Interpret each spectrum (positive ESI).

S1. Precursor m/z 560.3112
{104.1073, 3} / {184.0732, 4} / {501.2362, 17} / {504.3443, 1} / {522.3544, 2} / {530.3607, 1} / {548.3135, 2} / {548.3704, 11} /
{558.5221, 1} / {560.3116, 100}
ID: Probably LPC 18:1, C26H52NO7P, as [M+K]+. A better scan would help confirm this. Estimated probability 0.75. RT = 111 s.
Peak formulas, by exact mass: m/z 104.1073 C5H14NO+ | m/z 501.2362 C23H43KO7P+ (loss of C3H9N) | m/z 560.3116 C26H52KNO7P+ (precursor)

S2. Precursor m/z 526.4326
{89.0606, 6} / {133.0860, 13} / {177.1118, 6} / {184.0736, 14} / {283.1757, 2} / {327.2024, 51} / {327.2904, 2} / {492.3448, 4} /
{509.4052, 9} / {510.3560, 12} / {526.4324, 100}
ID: Likely formula C27H56O8 ([M+NH4]+, ion C27H60NO8+). Likely class: Organooxygen compounds. Estimated probability 0.89. RT = 121 s.
Peak formulas, by exact mass: m/z 184.0736 C9H12O4+• | m/z 327.2024 C14H31O8+ | m/z 509.4052 C27H57O8+ (loss of NH3) | m/z 526.4324 C27H60NO8+ (precursor)

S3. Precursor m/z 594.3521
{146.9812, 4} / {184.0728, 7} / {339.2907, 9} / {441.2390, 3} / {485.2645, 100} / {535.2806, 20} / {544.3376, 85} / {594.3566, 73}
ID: Tentatively the lipid LPC 22:4 (C30H54NO7P, [M+Na]+). Another ion of the same compound would help confirm this. Estimated probability 0.62. RT = 114 s.
Peak formulas, by exact mass: m/z 146.9812 C2H5NaO4P+ | m/z 339.2907 C21H39O3+ | m/z 535.2806 C27H45NaO7P+ (loss of C3H9N) | m/z 594.3566 C30H54NNaO7P+ (precursor)

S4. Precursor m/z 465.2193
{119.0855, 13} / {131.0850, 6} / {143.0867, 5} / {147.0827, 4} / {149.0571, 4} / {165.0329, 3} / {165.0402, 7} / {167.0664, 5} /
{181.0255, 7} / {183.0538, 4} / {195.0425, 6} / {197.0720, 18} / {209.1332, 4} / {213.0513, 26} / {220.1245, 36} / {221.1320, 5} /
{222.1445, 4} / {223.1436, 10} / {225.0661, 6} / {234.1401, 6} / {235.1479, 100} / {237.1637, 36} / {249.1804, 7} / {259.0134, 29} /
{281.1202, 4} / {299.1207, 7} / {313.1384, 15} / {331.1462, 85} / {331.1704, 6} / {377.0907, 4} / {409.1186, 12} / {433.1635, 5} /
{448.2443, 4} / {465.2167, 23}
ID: By mass alone: 143.0867 C11H11+, 119.0855 C9H11+. RT = 118 s

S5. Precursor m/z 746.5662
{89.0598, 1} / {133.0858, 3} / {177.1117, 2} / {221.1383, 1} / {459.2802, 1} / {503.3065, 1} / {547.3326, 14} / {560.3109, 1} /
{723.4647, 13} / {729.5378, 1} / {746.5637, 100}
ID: Likely formula C37H76O13 ([M+NH4]+, ion C37H80NO13+). Likely class: Organooxygen compounds. Estimated probability 0.74. RT = 112 s.
Peak formulas, by exact mass: m/z 89.0598 C4H9O2+ | m/z 133.0858 C6H13O3+ | m/z 177.1117 C8H17O4+ | m/z 221.1383 C10H21O5+ | m/z 459.2802 C20H43O11+ | m/z 503.3065 C22H47O12+ | m/z 547.3326 C24H51O13+ | m/z 729.5378 C37H77O13+ (loss of NH3) | m/z 746.5637 C37H80NO13+ (precursor)
Candidates for C37H76O13 [M+NH4]+, with the chance of each: CCCCCCCCCCCCCOCCOCCOCCOCCOCCOCCOCCOCCOCCOCCOCCOCCO (0.12) | CCCCCCCCCCCC(C)OCCOCCOCCOCCOCCOCCOCCOCCOCCOCCOCCOCCO (in silico) (0.05) | none of these (0.83)

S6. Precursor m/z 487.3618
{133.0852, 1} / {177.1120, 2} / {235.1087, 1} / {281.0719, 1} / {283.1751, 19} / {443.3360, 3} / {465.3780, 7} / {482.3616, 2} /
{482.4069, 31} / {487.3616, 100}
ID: Best ion formula, uncertain: C25H52NaO7+. RT = 129 s

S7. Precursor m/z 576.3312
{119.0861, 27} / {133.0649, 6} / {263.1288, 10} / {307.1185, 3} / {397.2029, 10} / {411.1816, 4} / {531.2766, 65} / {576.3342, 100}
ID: Candidate ion formulas, none certain: C35H46NO6+ (score 0.11, explains 97%). By mass alone: 119.0861 C9H11+. RT = 126 s

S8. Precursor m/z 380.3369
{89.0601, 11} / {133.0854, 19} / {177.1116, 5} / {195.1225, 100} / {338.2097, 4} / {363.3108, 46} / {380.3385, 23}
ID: [M+NH4]+ of C20H42O5; probably 3,6,9,12-Tetraoxatetracosan-1-ol, CCCCCCCCCCCCOCCOCCOCCOCCO or a near isomer. Likely class: Organooxygen compounds. Estimated probability 0.79. RT = 110 s.
Peak formulas, by exact mass: m/z 195.1225 C8H19O5+ | m/z 363.3108 C20H43O5+ (loss of NH3) | m/z 380.3385 C20H46NO5+ (precursor)
Candidates for C20H42O5 [M+NH4]+, with the chance of each: 3,6,9,12-Tetraoxatetracosan-1-ol, CCCCCCCCCCCCOCCOCCOCCOCCO (0.79) | 2-[2-[2-[2-(3-methylundecoxy)ethoxy]ethoxy]ethoxy]ethanol, CCCCCCCCC(C)CCOCCOCCOCCOCCO (0.04) | none of these (0.17)

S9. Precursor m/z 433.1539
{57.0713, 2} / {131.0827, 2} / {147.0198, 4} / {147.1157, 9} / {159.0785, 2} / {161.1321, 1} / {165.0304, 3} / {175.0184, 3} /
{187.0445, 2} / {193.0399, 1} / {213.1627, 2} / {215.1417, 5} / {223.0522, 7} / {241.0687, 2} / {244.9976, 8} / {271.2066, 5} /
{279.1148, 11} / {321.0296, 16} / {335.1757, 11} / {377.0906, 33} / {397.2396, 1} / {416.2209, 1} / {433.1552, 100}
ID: Best ion formula, uncertain: C26H26O4P+. May be an in-source fragment. RT = 128 s

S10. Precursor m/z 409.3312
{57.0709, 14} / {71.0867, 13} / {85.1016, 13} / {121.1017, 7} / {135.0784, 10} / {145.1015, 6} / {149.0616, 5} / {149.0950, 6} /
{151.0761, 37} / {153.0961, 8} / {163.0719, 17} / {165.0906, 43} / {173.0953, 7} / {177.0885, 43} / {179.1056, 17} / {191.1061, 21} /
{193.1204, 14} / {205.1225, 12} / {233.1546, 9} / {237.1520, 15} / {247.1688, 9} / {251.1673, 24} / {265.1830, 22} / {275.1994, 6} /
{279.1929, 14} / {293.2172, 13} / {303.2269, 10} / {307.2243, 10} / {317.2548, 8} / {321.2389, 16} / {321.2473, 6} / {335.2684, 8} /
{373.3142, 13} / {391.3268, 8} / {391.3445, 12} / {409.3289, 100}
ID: By mass alone: 145.1015 C11H13+, 121.1017 C9H13+, 85.1016 C6H13+, 71.0867 C5H11+, 57.0709 C4H9+. RT = 120 s

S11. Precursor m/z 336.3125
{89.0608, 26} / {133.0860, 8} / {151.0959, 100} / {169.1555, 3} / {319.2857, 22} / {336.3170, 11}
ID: [M+NH4]+ of C18H38O4; probably Triethylene Glycol Monododecyl Ether, CCCCCCCCCCCCOCCOCCOCCO or a near isomer. Likely class: Organooxygen compounds. Estimated probability 0.80. RT = 113 s.
Peak formulas, by exact mass: m/z 151.0959 C6H15O4+ | m/z 319.2857 C18H39O4+ (loss of NH3)
Candidates for C18H38O4 [M+NH4]+, with the chance of each: Triethylene Glycol Monododecyl Ether, CCCCCCCCCCCCOCCOCCOCCO (0.80) | 2-[2-[2-(10-methylundecoxy)ethoxy]ethoxy]ethanol, CC(C)CCCCCCCCCOCCOCCOCCO (0.03) | none of these (0.17)

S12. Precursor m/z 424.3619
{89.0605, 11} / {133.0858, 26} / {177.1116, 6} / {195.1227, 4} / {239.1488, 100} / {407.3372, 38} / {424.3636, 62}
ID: [M+NH4]+ of C22H46O6; probably Laureth-5, CCCCCCCCCCCCOCCOCCOCCOCCOCCO or a near isomer. Likely class: Organooxygen compounds. Estimated probability 0.78. RT = 108 s.
Peak formulas, by exact mass: m/z 239.1488 C10H23O6+ | m/z 407.3372 C22H47O6+ (loss of NH3) | m/z 424.3636 C22H50NO6+ (precursor)
Candidates for C22H46O6 [M+NH4]+, with the chance of each: Laureth-5, CCCCCCCCCCCCOCCOCCOCCOCCOCCO (0.78) | CCCCCCCCCCC(C)OCCOCCOCCOCCOCCO (0.04) | none of these (0.18)

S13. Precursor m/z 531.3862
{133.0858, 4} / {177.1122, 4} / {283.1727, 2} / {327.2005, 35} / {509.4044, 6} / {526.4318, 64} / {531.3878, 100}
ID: Composition C27H56NaO8+; not identified further. Another ion of the same compound would help confirm this. RT = 121 s

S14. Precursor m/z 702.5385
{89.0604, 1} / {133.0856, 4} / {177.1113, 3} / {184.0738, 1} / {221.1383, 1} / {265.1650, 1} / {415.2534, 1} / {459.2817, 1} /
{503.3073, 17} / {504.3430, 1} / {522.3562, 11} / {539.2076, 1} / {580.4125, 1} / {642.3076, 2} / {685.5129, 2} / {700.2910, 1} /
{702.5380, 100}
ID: Best ion formula, uncertain: C35H76NO12+. Estimated probability 0.61. RT = 109 s.
Peak formulas, by exact mass: m/z 89.0604 C4H9O2+ | m/z 133.0856 C6H13O3+ | m/z 177.1113 C8H17O4+ | m/z 221.1383 C10H21O5+ | m/z 459.2817 C20H43O11+ | m/z 503.3073 C22H47O12+ | m/z 685.5129 C35H73O12+ (loss of NH3) | m/z 702.5380 C35H76NO12+ (precursor)
Candidates for C35H72O12 [M+NH4]+, with the chance of each: CCCCCCCCCCCCCOCCOCCOCCOCCOCCOCCOCCOCCOCCOCCOCCO (0.17) | CCCCCCCCCCCC(C)OCCOCCOCCOCCOCCOCCOCCOCCOCCOCCOCCO (in silico) (0.06) | none of these (0.77)

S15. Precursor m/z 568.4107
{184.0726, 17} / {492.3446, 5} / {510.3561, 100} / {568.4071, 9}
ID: Candidate ion formulas, none certain: C34H54N3O4+ (score 0.11, explains 88%). RT = 116 s

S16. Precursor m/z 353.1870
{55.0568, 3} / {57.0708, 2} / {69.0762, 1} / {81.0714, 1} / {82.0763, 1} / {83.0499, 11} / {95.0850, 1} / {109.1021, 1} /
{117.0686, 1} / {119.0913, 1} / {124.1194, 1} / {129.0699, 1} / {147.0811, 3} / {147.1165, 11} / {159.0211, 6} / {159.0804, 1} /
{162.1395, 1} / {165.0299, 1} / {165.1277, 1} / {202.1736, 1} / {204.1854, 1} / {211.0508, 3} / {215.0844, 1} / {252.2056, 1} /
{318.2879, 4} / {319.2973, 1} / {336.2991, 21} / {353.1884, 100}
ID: By mass alone: 147.1165 C11H15+, 83.0499 C5H7O+, 57.0708 C4H9+. RT = 125 s

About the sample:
Sample origin: Mus musculus
Study design: Mouse dams were fed control, Mediterranean or Western high-fat diets, with or without bisphenol A, before and during pregnancy and lactation. Offspring were weaned onto control diet and their plasma was profiled by untargeted LC-MS at 10 months. The study asks whether prenatal diet affects metabolic programming.
Time: 10 months
Treatment: maternal control diet plus BPA
Material: plasma
Data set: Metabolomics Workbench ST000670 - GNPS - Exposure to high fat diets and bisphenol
